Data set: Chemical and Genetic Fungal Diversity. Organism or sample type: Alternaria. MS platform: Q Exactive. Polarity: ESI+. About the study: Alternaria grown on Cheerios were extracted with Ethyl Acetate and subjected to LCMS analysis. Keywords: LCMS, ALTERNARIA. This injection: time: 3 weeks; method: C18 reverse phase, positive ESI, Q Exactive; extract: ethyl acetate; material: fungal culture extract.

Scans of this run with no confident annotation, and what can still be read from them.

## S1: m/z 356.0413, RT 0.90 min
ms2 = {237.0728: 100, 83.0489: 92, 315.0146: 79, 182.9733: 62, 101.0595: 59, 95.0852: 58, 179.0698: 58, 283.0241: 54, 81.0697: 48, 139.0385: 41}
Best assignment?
Likely metal adduct ion. (p = 0.53)

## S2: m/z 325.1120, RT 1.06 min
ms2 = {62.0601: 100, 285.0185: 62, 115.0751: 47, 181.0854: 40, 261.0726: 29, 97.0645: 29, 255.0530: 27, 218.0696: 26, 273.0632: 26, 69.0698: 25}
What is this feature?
Likely calcium adduct ion: CaC13H23N3O2S+. (p = 0.55)

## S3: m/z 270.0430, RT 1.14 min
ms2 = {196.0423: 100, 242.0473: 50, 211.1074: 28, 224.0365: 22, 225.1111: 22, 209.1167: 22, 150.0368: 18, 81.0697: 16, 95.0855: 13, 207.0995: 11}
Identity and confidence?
Neutral losses: CO to 242.0473, C2H2O3 to 196.0423. Small ions: 95.0855 C7H11+, 81.0697 C6H9+. Tentative formulas, best first: C11H12NO5S+ 0.49.

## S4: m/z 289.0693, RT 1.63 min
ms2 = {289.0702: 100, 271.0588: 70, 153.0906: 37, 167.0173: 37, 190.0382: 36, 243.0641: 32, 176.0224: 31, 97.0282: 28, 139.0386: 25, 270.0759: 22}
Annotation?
Ion formula probably C15H13O6+.

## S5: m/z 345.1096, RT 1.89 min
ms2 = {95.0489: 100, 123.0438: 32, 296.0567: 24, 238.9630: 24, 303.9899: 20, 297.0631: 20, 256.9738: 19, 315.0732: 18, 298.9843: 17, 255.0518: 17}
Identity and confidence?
Likely metal adduct ion. (p = 0.52)

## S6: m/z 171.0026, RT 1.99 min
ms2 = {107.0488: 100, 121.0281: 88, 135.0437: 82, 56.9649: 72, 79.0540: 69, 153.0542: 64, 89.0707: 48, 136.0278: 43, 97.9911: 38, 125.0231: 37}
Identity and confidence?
Unassigned.

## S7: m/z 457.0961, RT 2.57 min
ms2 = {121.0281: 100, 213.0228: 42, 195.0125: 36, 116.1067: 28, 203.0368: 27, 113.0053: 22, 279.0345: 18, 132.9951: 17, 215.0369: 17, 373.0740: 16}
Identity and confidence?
Small ions: 116.1067 C6H14NO+.

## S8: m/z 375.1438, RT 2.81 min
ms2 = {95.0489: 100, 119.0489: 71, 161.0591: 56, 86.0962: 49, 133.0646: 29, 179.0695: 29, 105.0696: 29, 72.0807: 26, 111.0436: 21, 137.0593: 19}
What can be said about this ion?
Tentative formulas, best first: C21H19N4O3+ 0.56. Under C21H19N4O3+: assigned ions: 179.0695 C10H11O3+, 161.0591 C10H9O2+, 137.0593 C8H9O2+, 133.0646 C9H9O+, 119.0489 C8H7O+, 111.0436 C6H7O2+, 105.0696 C8H9+, 95.0489 C6H7O+, 72.0807 C4H10N+.

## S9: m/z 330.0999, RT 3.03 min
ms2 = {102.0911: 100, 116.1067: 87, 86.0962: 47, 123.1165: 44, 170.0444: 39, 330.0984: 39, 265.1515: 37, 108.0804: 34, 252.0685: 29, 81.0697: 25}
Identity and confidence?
Tentative formulas, best first: C14H20NO6S+ 0.58; C16H17N3O3P+ 0.09. Top candidate: [M+H]+ of C14H19NO6S. Under C14H20NO6S+: main product ions: 252.0685 C12H14NO3S+, 170.0444 C7H8NO4+, 123.1165 C9H15+, 116.1067 C6H14NO+, 108.0804 C7H10N+, 102.0911 C5H12NO+, 86.0962 C5H12N+, 81.0697 C6H9+.

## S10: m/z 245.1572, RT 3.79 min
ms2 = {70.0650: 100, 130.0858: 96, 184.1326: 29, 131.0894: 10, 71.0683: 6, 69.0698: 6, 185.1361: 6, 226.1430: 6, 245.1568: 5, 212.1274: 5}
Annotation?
Ion formula C12H22NO4+; adduct and structure open. The selected precursor is its M+1 isotope peak. (p = 0.92)

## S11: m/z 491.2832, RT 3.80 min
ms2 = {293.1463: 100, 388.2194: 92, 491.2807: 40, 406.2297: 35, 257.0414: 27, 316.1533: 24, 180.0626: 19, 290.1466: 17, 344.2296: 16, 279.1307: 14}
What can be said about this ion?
Unknown.

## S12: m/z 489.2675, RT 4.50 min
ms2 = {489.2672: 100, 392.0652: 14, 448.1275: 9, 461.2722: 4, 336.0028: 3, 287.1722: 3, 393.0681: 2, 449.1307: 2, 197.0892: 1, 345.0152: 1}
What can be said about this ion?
Ion formula probably C24H41O10+. Another ion of the same compound would help confirm this.

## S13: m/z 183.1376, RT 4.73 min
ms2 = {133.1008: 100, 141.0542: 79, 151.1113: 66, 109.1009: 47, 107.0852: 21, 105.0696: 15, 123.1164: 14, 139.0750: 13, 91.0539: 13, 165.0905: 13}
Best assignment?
Likely formula C11H18O2 ([M+H]+, ion C11H19O2+). (p = 0.77).
Fragment ions: 91.0539 C7H7+ loss of C4H12O2; 105.0696 C8H9+ loss of C3H10O2; 107.0852 C8H11+ loss of C3H8O2; 109.1009 C8H13+ loss of C3H6O2; 123.1164 C9H15+ loss of C2H4O2; 133.1008 C10H13+ loss of CH6O2; 139.0750 C8H11O2+ loss of C3H8; 151.1113 C10H15O+ loss of CH4O

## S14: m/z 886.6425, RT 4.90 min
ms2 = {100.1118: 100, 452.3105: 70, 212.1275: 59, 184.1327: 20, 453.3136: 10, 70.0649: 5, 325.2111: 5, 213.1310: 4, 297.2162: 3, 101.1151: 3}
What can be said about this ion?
Small ions: 100.1118 C6H14N+, 70.0649 C4H8N+.

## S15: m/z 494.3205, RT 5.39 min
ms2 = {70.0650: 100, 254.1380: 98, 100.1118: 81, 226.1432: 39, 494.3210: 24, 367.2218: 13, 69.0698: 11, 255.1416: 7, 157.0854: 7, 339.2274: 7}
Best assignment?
Small ions: 157.0854 C8H13O3+, 100.1118 C6H14N+, 70.0650 C4H8N+, 69.0698 C5H9+. Often a marker: 70.0650 (proline immonium); isomers are possible. Tentative formulas, best first: C26H44N3O6+ 0.40.

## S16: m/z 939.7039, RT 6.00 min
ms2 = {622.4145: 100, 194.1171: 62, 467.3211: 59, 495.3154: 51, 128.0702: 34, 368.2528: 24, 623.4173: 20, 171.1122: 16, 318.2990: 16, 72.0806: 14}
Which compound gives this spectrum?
Small ions: 171.1122 C8H15N2O2+, 128.0702 C6H10NO2+, 72.0806 C4H10N+.

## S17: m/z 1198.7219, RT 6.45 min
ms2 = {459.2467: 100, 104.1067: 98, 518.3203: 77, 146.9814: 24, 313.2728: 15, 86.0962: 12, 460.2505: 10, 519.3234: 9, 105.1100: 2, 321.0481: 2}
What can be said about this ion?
Small ions: 104.1067 C5H14NO+, 86.0962 C5H12N+. Often a marker: 104.1067 (choline); isomers are possible.

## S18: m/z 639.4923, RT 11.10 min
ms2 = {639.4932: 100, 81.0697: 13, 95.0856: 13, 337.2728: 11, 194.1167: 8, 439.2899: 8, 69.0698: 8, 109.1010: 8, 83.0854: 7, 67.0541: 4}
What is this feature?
Small ions: 109.1010 C8H13+, 95.0856 C7H11+, 83.0854 C6H11+, 81.0697 C6H9+, 69.0698 C5H9+, 67.0541 C5H7+. Tentative formulas, best first: C36H67N2O7+ 0.44.
